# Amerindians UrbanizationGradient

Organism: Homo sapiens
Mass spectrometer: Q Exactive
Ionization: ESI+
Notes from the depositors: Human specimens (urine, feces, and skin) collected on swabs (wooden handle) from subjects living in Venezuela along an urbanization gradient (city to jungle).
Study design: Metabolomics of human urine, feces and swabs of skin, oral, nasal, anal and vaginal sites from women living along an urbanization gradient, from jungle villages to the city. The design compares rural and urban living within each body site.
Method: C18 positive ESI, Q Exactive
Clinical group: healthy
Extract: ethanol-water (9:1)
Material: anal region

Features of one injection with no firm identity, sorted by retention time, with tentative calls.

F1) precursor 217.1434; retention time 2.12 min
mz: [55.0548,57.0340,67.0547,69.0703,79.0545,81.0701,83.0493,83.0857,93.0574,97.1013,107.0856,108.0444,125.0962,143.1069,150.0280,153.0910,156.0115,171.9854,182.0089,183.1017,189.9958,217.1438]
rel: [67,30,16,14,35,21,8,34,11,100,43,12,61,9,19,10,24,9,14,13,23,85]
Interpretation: Tentatively the lipid MG 8:1 (C11H20O4, [M+H]+). (p = 0.54).
Annotated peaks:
  55.0548 C4H7+ (C7H14O4 lost)
  57.0340 C3H5O+ (C8H16O3 lost)
  67.0547 C5H7+ (C6H14O4 lost)
  69.0703 C5H9+ (C6H12O4 lost)
  79.0545 C6H7+ (C5H14O4 lost)
  81.0701 C6H9+ (C5H12O4 lost)
  83.0493 C5H7O+ (C6H14O3 lost)
  83.0857 C6H11+ (C5H10O4 lost)
  97.1013 C7H13+ (C4H8O4 lost)
  107.0856 C8H11+ (C3H10O4 lost)
  143.1069 C8H15O2+ (C3H6O2 lost)
  153.0910 C9H13O2+ (C2H8O2 lost)
  183.1017 C10H15O3+ (CH6O lost)
  217.1438 precursor

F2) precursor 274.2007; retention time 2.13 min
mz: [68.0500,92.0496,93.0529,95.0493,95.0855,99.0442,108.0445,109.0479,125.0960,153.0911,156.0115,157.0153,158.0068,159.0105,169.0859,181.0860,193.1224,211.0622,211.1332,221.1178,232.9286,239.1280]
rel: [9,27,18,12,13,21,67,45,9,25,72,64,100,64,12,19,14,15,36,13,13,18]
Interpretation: Ion formula probably C14H28NO4+. A better scan would help confirm this. Some main peaks are unassigned, so the spectrum may be mixed.

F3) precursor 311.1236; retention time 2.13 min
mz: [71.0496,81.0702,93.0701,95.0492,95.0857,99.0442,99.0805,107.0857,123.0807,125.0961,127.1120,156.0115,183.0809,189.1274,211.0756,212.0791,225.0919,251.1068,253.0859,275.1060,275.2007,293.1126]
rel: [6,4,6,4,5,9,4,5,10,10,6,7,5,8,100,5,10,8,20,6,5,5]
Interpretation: Low-mass fragments fit 107.0857 C8H11+, 93.0701 C7H9+, 71.0496 C4H7O+. No confident formula. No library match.

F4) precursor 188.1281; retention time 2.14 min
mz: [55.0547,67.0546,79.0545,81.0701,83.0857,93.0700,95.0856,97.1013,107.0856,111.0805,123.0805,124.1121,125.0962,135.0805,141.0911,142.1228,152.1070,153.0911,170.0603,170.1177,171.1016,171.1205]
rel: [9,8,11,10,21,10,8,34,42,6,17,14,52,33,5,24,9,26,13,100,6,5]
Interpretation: [M+H]+ of C9H17NO3; best candidate, uncertain: 9-amino-9-oxononanoic acid, NC(=O)CCCCCCCC(=O)O. Class: Fatty Acyls. (p = 0.51).
Possible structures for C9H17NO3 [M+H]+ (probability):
  9-amino-9-oxononanoic acid, NC(=O)CCCCCCCC(=O)O: 0.51
  8-amino-7-oxononanoic acid, CC(N)C(=O)CCCCCC(=O)O: 0.07
  8-amino-2-methyl-8-oxooctanoic acid, CC(CCCCCC(N)=O)C(=O)O: 0.05
  other: 0.37
Annotated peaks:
  55.0547 C4H7+ (C5H11NO3 lost)
  67.0546 C5H7+ (C4H11NO3 lost)
  79.0545 C6H7+ (C3H11NO3 lost)
  81.0701 C6H9+ (C3H9NO3 lost)
  83.0857 C6H11+ (C3H7NO3 lost)
  93.0700 C7H9+ (C2H9NO3 lost)
  95.0856 C7H11+ (C2H7NO3 lost)
  97.1013 C7H13+ (C2H5NO3 lost)
  107.0856 C8H11+ (CH7NO3 lost)
  111.0805 C7H11O+ (C2H7NO2 lost)
  124.1121 C8H14N+ (CH2O2 + H2O lost)
  135.0805 C9H11O+ (2 H2O + NH3 lost)
  141.0911 C8H13O2+ (CH5NO lost)
  142.1228 C8H16NO+ (CH2O2 lost)
  152.1070 C9H14NO+ (2 H2O lost)
  153.0911 C9H13O2+ (H2O + NH3 lost)
  170.1177 C9H16NO2+ (H2O lost)
  171.1016 C9H15O3+ (NH3 lost)

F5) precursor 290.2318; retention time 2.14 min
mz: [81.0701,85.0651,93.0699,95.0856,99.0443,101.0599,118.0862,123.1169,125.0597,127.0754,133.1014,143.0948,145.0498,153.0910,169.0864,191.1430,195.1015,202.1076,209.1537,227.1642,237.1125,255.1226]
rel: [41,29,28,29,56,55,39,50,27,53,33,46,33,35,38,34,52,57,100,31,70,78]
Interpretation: Ion formula probably C15H32NO4+. (p = 0.61).
Annotated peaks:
  81.0701 C6H9+
  85.0651 C5H9O+
  93.0699 C7H9+ (C8H23NO4 lost)
  95.0856 C7H11+ (C8H21NO4 lost)
  99.0443 C5H7O2+ (C10H25NO2 lost)
  101.0599 C5H9O2+ (C10H23NO2 lost)
  123.1169 C9H15+ (C6H17NO4 lost)
  125.0597 C7H9O2+ (C8H23NO2 lost)
  127.0754 C7H11O2+ (C8H21NO2 lost)
  145.0498 C6H9O4+ (C9H23N lost)
  153.0910 C9H13O2+ (C6H19NO2 lost)
  191.1430 C13H19O+ (C2H13NO3 lost)
  209.1537 C13H21O2+ (C2H11NO2 lost)
  227.1642 C13H23O3+ (C2H9NO lost)

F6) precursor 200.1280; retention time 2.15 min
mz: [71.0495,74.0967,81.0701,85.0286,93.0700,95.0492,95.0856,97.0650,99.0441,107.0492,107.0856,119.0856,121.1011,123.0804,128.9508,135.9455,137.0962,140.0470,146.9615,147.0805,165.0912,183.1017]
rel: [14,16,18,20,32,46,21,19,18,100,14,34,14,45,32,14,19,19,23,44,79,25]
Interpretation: Ion formula probably C10H18NO3+. (p = 0.78).
Annotated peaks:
  71.0495 C4H7O+ (C6H11NO2 lost)
  81.0701 C6H9+ (C4H9NO3 lost)
  85.0286 C4H5O2+ (C6H13NO lost)
  93.0700 C7H9+ (C3H9NO3 lost)
  95.0492 C6H7O+ (C4H11NO2 lost)
  95.0856 C7H11+ (C3H7NO3 lost)
  97.0650 C6H9O+ (C4H9NO2 lost)
  99.0441 C5H7O2+ (C5H11NO lost)
  107.0492 C7H7O+ (C3H11NO2 lost)
  107.0856 C8H11+ (C2H7NO3 lost)
  119.0856 C9H11+ (CH7NO3 lost)
  137.0962 C9H13O+ (CH5NO2 lost)
  140.0470 C7H8O3+•
  147.0805 C10H11O+ (2 H2O + NH3 lost)
  165.0912 C10H13O2+ (H2O + NH3 lost)
  183.1017 C10H15O3+ (NH3 lost)

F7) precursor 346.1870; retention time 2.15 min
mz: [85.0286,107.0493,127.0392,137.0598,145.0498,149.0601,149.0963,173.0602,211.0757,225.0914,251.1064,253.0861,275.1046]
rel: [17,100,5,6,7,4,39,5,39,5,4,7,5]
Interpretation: Ion C16H28NO7+, likely [M+NH4]+ of C16H24O7; structure open. A better scan would help confirm this. (p = 0.86).
Possible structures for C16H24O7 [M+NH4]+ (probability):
  Rhododendrin, CC(CCc1ccc(O)cc1)OC1OC(CO)C(O)C(O)C1O: 0.40
  CC(O)CCc1ccc(OC2OC(CO)C(O)C(O)C2O)cc1: 0.12
  CC(CCc1ccc(O)cc1)OC1C(O)C(O)OC(CO)C1O: 0.03
  other: 0.45
Annotated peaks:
  85.0286 C4H5O2+
  107.0493 C7H7O+
  127.0392 C6H7O3+
  137.0598 C8H9O2+
  145.0498 C6H9O4+
  149.0601 C9H9O2+ (C7H19NO5 lost)
  149.0963 C10H13O+ (C6H15NO6 lost)
  173.0602 C11H9O2+ (C5H19NO5 lost)

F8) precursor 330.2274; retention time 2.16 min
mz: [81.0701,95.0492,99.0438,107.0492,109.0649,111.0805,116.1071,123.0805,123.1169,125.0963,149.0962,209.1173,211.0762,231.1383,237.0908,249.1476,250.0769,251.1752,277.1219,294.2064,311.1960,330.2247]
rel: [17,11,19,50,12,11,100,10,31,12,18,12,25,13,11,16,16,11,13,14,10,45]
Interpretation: Mass differences fit 2 H2O to 294.2064. Low-mass fragments fit 123.1169 C9H15+, 81.0701 C6H9+. Ranked ion formulas (unconfirmed): C17H32NO5+ 0.30. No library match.

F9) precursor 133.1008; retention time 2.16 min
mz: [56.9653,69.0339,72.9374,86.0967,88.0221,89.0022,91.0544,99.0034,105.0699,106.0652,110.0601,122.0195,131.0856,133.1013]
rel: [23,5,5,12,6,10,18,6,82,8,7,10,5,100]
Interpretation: Mass differences fit C2H4 to 105.0699, C3H6 to 91.0544. Low-mass fragments fit 131.0856 C10H11+, 105.0699 C8H9+, 91.0544 C7H7+. Possible markers: 91.0544 (benzyl or tropylium). No confident formula. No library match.

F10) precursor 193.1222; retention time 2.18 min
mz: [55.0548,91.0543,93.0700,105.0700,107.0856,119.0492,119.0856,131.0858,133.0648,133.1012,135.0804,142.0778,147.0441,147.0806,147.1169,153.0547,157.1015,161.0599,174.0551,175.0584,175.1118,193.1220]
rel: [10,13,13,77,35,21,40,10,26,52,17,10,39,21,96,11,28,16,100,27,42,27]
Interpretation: The ion is C12H17O2+. (p = 0.99).
Annotated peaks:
  55.0548 C4H7+ (C8H10O2 lost)
  91.0543 C7H7+ (C5H10O2 lost)
  93.0700 C7H9+ (C5H8O2 lost)
  105.0700 C8H9+ (C4H8O2 lost)
  107.0856 C8H11+ (C4H6O2 lost)
  119.0492 C8H7O+ (C4H10O lost)
  119.0856 C9H11+ (C3H6O2 lost)
  131.0858 C10H11+ (C2H6O2 lost)
  133.0648 C9H9O+ (C3H8O lost)
  135.0804 C9H11O+ (C3H6O lost)
  142.0778 C11H10+•
  147.0806 C10H11O+ (C2H6O lost)
  147.1169 C11H15+ (CH2O2 lost)
  157.1015 C12H13+ (2 H2O lost)
  175.1118 C12H15O+ (H2O lost)
  193.1220 precursor

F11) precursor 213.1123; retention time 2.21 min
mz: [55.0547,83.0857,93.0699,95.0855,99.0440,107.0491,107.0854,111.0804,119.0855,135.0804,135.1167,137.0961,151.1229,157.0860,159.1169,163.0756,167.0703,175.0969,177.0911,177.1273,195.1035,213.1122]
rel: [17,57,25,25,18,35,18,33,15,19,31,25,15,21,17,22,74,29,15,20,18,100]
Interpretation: Ion C11H17O4+, likely [M+H]+ of C11H16O4; structure open. (p = 0.85).
Annotated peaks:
  55.0547 C4H7+ (C7H10O4 lost)
  83.0857 C6H11+ (C5H6O4 lost)
  93.0699 C7H9+ (C4H8O4 lost)
  95.0855 C7H11+ (C4H6O4 lost)
  99.0440 C5H7O2+ (C6H10O2 lost)
  107.0491 C7H7O+ (C4H10O3 lost)
  107.0854 C8H11+ (C3H6O4 lost)
  111.0804 C7H11O+ (C4H6O3 lost)
  119.0855 C9H11+ (C2H6O4 lost)
  135.0804 C9H11O+ (C2H6O3 lost)
  135.1167 C10H15+ (CH2O4 lost)
  137.0961 C9H13O+ (C2H4O3 lost)
  157.0860 C8H13O3+ (C3H4O lost)
  163.0756 C10H11O2+ (CH6O2 lost)
  167.0703 C9H11O3+ (C2H6O lost)
  175.0969 C8H15O4+ (C3H2 lost)
  177.0911 C11H13O2+ (2 H2O lost)
  213.1122 precursor

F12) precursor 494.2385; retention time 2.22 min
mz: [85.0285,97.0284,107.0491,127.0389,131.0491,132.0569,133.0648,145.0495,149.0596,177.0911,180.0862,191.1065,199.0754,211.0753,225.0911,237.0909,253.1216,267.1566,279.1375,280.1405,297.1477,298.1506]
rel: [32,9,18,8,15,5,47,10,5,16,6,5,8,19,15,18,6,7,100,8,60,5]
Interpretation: Ion C25H36NO9+, likely [M+NH4]+ of C25H32O9; structure open. Class: Lignan glycosides. (p = 0.98).
Possible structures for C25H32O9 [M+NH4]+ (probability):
  OCC1OC(Oc2ccc3cc2Oc2ccc(cc2)CCC(O)CC(O)CC3)C(O)C(O)C1O (in silico): 0.10
  other: 0.90
Annotated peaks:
  85.0285 C4H5O2+
  97.0284 C5H5O2+
  107.0491 C7H7O+
  127.0389 C6H7O3+
  131.0491 C9H7O+
  133.0648 C9H9O+
  145.0495 C6H9O4+
  149.0596 C9H9O2+
  177.0911 C11H13O2+
  180.0862 C6H14NO5+
  191.1065 C12H15O2+
  199.0754 C13H11O2+
  211.0753 C14H11O2+
  225.0911 C15H13O2+
  237.0909 C16H13O2+
  253.1216 C17H17O2+
  297.1477 C19H21O3+ (C6H15NO6 lost)

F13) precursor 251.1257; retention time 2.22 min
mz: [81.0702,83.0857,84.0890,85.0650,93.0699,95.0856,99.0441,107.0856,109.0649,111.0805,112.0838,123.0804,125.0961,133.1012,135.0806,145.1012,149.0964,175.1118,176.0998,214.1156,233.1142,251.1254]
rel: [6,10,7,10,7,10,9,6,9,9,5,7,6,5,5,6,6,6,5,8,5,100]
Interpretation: Ion formula probably C12H20NaO4+. (p = 0.63).
Annotated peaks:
  81.0702 C6H9+ (C6H11NaO4 lost)
  83.0857 C6H11+ (C6H9NaO4 lost)
  85.0650 C5H9O+ (C7H11NaO3 lost)
  93.0699 C7H9+ (C5H11NaO4 lost)
  95.0856 C7H11+ (C5H9NaO4 lost)
  99.0441 C5H7O2+ (C7H13NaO2 lost)
  107.0856 C8H11+ (C4H9NaO4 lost)
  109.0649 C7H9O+ (C5H11NaO3 lost)
  111.0805 C7H11O+ (C5H9NaO3 lost)
  135.0806 C9H11O+ (C3H9NaO3 lost)
  145.1012 C11H13+ (CH7NaO4 lost)
  149.0964 C10H13O+ (C2H7NaO3 lost)
  175.1118 C12H15O+ (H5NaO3 lost)
  233.1142 C12H18NaO3+ (H2O lost)
  251.1254 precursor

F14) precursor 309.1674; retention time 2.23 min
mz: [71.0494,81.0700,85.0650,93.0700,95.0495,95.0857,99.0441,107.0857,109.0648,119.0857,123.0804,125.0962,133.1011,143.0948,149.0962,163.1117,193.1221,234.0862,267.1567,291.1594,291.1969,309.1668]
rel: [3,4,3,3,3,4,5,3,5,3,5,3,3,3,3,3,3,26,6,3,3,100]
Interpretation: Ion formula probably C15H26NaO5+. (p = 0.64).
Annotated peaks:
  71.0494 C4H7O+
  81.0700 C6H9+
  85.0650 C5H9O+
  93.0700 C7H9+
  95.0495 C6H7O+
  95.0857 C7H11+
  99.0441 C5H7O2+
  107.0857 C8H11+
  109.0648 C7H9O+
  119.0857 C9H11+ (C6H15NaO5 lost)
  149.0962 C10H13O+ (C5H13NaO4 lost)
  163.1117 C11H15O+ (C4H11NaO4 lost)
  193.1221 C12H17O2+ (C3H9NaO3 lost)
  267.1567 C13H24NaO4+ (C2H2O lost)
  309.1668 precursor

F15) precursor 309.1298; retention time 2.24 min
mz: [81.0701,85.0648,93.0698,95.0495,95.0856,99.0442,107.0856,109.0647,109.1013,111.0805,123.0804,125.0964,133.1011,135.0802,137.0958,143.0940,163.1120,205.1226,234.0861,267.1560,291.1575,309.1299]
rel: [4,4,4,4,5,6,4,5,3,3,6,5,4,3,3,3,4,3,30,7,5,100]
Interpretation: Ion C14H22NaO6+, likely [M+Na]+ of C14H22O6; structure open. Class: Benzene and substituted derivatives. A better scan would help confirm this. (p = 0.92).
Possible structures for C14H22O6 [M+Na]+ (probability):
  COc1cc(CCCO)cc(OC)c1OC(CO)CO: 0.46
  other: 0.54
Annotated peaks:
  81.0701 C6H9+
  85.0648 C5H9O+
  93.0698 C7H9+
  95.0495 C6H7O+
  95.0856 C7H11+
  99.0442 C5H7O2+
  107.0856 C8H11+
  109.0647 C7H9O+
  109.1013 C8H13+
  111.0805 C7H11O+ (C7H11NaO5 lost)
  135.0802 C9H11O+ (C5H11NaO5 lost)
  137.0958 C9H13O+ (C5H9NaO5 lost)
  163.1120 C11H15O+ (C3H7NaO5 lost)
  205.1226 C13H17O2+ (CH5NaO4 lost)
  234.0861 C11H15NaO4+•
  309.1299 precursor

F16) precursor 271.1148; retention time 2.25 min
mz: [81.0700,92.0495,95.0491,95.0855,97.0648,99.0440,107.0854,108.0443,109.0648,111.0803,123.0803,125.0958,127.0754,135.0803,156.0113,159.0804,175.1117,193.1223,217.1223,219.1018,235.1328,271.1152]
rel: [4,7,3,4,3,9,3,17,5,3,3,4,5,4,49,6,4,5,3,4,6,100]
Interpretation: The ion is C11H20NaO6+. Another ion of the same compound would help confirm this.

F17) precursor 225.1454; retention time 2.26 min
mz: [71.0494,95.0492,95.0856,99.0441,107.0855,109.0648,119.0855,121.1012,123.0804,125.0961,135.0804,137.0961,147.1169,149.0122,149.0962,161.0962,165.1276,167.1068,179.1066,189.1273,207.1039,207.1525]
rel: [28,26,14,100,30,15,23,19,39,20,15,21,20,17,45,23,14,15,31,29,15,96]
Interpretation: Low-mass fragments fit 71.0494 C4H7O+. No confident formula. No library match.

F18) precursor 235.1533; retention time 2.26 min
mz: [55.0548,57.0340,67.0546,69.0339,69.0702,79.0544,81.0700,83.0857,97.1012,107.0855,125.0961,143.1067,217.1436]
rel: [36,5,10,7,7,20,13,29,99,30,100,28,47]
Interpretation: Tentatively the lipid MG 8:0;O (C11H22O5, [M+H]+). (p = 0.77).
Annotated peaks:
  55.0548 C4H7+ (C7H16O5 lost)
  57.0340 C3H5O+ (C8H18O4 lost)
  67.0546 C5H7+ (C6H16O5 lost)
  69.0339 C4H5O+ (C7H18O4 lost)
  69.0702 C5H9+ (C6H14O5 lost)
  79.0544 C6H7+ (C5H16O5 lost)
  81.0700 C6H9+ (C5H14O5 lost)
  83.0857 C6H11+ (C5H12O5 lost)
  97.1012 C7H13+ (C4H10O5 lost)
  107.0855 C8H11+ (C3H12O5 lost)
  143.1067 C8H15O2+ (C3H8O3 lost)
  217.1436 C11H21O4+ (H2O lost)

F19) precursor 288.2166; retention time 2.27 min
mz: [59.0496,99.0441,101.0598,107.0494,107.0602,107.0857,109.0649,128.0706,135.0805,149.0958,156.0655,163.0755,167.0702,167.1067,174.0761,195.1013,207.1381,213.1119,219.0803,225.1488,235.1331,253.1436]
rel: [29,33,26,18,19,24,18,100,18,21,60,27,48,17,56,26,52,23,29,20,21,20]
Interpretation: Ion formula probably C15H30NO4+. (p = 0.82).
Annotated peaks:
  59.0496 C3H7O+
  99.0441 C5H7O2+ (C10H23NO2 lost)
  101.0598 C5H9O2+ (C10H21NO2 lost)
  107.0494 C7H7O+ (C8H23NO3 lost)
  107.0857 C8H11+ (C7H19NO4 lost)
  109.0649 C7H9O+ (C8H21NO3 lost)
  128.0706 C6H10NO2+ (C9H20O2 lost)
  135.0805 C9H11O+ (C6H19NO3 lost)
  149.0958 C10H13O+ (C5H17NO3 lost)
  156.0655 C7H10NO3+ (C8H20O lost)
  174.0761 C7H12NO4+ (C8H18 lost)
  207.1381 C13H19O2+ (C2H11NO2 lost)
  225.1488 C13H21O3+ (C2H9NO lost)

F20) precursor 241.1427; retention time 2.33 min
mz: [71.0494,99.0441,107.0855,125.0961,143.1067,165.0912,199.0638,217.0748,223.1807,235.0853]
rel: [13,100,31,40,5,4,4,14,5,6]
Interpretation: Ion C13H21O4+, likely [M+H]+ of C13H20O4; structure open. (p = 0.83).
Possible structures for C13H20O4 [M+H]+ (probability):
  6,6-dimethylundecane-2,5,7,10-tetrone, CC(=O)CCC(=O)C(C)(C)C(=O)CCC(C)=O (in silico): 0.13
  tridecane-2,5,9,12-tetrone, CC(=O)CCC(=O)CCCC(=O)CCC(C)=O: 0.08
  CC12CCC3(OO1)C(C)(C)CCC(=O)C3(C)O2: 0.03
  other: 0.76
Annotated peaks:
  71.0494 C4H7O+ (C9H14O3 lost)
  99.0441 C5H7O2+ (C8H14O2 lost)
  107.0855 C8H11+ (C5H10O4 lost)
  143.1067 C8H15O2+ (C5H6O2 lost)
  165.0912 C10H13O2+ (C3H8O2 lost)

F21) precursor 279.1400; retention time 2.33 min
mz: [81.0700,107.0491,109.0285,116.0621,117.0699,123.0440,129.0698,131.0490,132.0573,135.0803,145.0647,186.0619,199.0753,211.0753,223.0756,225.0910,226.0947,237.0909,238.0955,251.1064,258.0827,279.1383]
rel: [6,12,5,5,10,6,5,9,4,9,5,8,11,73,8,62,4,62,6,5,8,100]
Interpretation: Ion C19H19O2+, likely [M+H]+ of C19H18O2; structure open. (p = 0.90).
Possible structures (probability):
  Oc1ccc2cc1Oc1ccc(cc1)CCC=CC=CC2 as [M+H]+: 0.30
  Oc1ccc2cc1Oc1ccc(cc1)CCC=CC(O)CC2 as [M+H-H2O]+: 0.05
  other: 0.65
Annotated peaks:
  81.0700 C6H9+ (C13H10O2 lost)
  107.0491 C7H7O+ (C12H12O lost)
  109.0285 C6H5O2+ (C13H14 lost)
  117.0699 C9H9+ (C10H10O2 lost)
  123.0440 C7H7O2+ (C12H12 lost)
  129.0698 C10H9+ (C9H10O2 lost)
  131.0490 C9H7O+ (C10H12O lost)
  135.0803 C9H11O+ (C10H8O lost)
  145.0647 C10H9O+ (C9H10O lost)
  199.0753 C13H11O2+ (C6H8 lost)
  211.0753 C14H11O2+ (C5H8 lost)
  223.0756 C15H11O2+ (C4H8 lost)
  225.0910 C15H13O2+ (C4H6 lost)
  237.0909 C16H13O2+ (C3H6 lost)
  251.1064 C17H15O2+ (C2H4 lost)
  279.1383 precursor

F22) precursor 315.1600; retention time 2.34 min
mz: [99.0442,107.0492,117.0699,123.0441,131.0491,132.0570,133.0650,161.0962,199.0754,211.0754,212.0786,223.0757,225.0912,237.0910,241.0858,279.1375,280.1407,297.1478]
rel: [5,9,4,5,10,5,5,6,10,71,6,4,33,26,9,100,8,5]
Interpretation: Ion C19H23O4+, likely [M+H]+ of C19H22O4; structure open. (p = 0.89).
Possible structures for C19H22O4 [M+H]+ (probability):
  Oc1ccc2cc1Oc1ccc(cc1)CCC(O)CC(O)CC2: 0.18
  Oc1ccc2cc1Oc1ccc(cc1)CCCCC(O)C(O)C2 (in silico): 0.05
  other: 0.77
Annotated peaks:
  99.0442 C5H7O2+
  107.0492 C7H7O+
  117.0699 C9H9+ (C10H14O4 lost)
  123.0441 C7H7O2+ (C12H16O2 lost)
  131.0491 C9H7O+ (C10H16O3 lost)
  133.0650 C9H9O+ (C10H14O3 lost)
  161.0962 C11H13O+ (C8H10O3 lost)
  199.0754 C13H11O2+ (C6H12O2 lost)
  211.0754 C14H11O2+ (C5H12O2 lost)
  225.0912 C15H13O2+ (C4H10O2 lost)
  237.0910 C16H13O2+ (C3H10O2 lost)
  241.0858 C15H13O3+ (C4H10O lost)
  279.1375 C19H19O2+ (2 H2O lost)
  297.1478 C19H21O3+ (H2O lost)
